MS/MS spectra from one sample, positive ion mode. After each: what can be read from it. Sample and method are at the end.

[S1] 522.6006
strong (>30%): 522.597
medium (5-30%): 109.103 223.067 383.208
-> Best ion formula, uncertain: C36H76N+. Eluted at 7.1 min.

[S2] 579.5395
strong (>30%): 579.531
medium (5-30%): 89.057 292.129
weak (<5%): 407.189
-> Ion formula C37H71O4+; adduct and structure open. This scan alone may not settle the call. Eluted at 7.1 min.

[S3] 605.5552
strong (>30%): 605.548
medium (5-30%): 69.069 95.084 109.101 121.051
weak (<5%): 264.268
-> Best ion formula, uncertain: C39H73O4+. This scan alone may not settle the call. Eluted at 7.1 min.

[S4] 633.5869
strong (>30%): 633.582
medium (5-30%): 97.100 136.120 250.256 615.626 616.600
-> Best ion formula, uncertain: C41H77O4+. Eluted at 7.3 min.

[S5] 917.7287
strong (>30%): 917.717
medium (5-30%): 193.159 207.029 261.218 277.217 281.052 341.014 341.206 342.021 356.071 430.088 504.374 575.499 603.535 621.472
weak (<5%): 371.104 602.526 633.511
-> Best ion formula, uncertain: C57H98NaO7+. Another ion of the same compound would help confirm this. Eluted at 7.4 min.
Peak formulas, by exact mass: 193.159: C13H21O+; 207.029: C10H7O5+; 261.218: C16H30NaO+; 277.217: C18H29O2+; 633.511: C39H69O6+; 917.717: precursor

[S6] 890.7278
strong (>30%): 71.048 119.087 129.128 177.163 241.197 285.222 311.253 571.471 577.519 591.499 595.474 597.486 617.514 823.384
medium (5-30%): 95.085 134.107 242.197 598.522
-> Best ion formula, uncertain: C57H96NO6+. Eluted at 7.4 min.
Peak formulas, by exact mass: 71.048: C4H7O+; 95.085: C7H11+; 129.128: C8H17O+; 177.163: C13H21+; 285.222: C20H29O+; 571.471: C37H63O4+; 577.519: C37H69O4+; 591.499: C37H67O5+; 595.474: C39H63O4+; 597.486: C39H65O4+; 598.522: C39H68NO3+; 617.514: C39H69O5+

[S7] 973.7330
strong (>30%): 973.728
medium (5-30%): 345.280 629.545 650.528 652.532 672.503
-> Best ion formula, uncertain: C63H98NaO6+. Eluted at 7.6 min.
Peak formulas, by exact mass: 345.280: C23H37O2+; 629.545: C39H74NaO4+; 973.728: precursor

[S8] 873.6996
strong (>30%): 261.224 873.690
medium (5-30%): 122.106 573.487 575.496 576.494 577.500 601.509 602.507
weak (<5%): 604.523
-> Best ion formula, uncertain: C55H94NaO6+. Eluted at 7.7 min.

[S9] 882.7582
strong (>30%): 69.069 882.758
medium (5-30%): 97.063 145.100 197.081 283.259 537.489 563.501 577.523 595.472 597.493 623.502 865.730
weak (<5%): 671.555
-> Best ion formula, uncertain: C56H100NO6+. Eluted at 7.7 min.
Peak formulas, by exact mass: 69.069: C5H9+; 145.100: C11H13+; 197.081: C10H13O4+; 537.489: C34H65O4+; 563.501: C36H67O4+; 577.523: C40H67NO+•; 595.472: C39H63O4+; 623.502: C41H67O4+; 865.730: C56H97O6+; 882.758: precursor

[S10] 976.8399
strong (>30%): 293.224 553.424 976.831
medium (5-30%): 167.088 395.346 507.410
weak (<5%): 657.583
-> Best ion formula, uncertain: C63H110NO6+. Eluted at 8.0 min.

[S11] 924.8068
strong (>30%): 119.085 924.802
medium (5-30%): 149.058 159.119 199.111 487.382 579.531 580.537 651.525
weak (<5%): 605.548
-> Best ion formula, uncertain: C59H106NO6+. Eluted at 8.0 min.
Peak formulas, by exact mass: 119.085: C9H11+; 199.111: C14H15O+; 487.382: C34H49NO+•; 579.531: C37H71O4+; 605.548: C39H73O4+; 651.525: C42H69NO4+•; 924.802: precursor

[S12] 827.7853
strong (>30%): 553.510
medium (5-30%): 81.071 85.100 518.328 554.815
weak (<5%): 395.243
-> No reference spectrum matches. No formula scored well. Fragments with one fitting formula: 85.100 C6H13+, 81.071 C6H9+. Eluted at 13.0 min.

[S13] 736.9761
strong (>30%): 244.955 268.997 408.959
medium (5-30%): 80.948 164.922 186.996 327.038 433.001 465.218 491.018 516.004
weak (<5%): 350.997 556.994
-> Likely salt cluster ion: C16H24O16ClNa10+. This scan alone may not settle the call. Eluted at 13.7 min.

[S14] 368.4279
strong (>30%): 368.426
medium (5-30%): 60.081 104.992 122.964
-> Ion C25H54N+, likely [M]+ of C25H54N; structure open. Eluted at 13.9 min.

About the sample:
Instrument: 6560 Q-TOF LC/MS
Study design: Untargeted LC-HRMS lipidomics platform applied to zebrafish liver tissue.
Sample: run type: pooled QC
Study: Lipidomics of zebrafish liver tissues
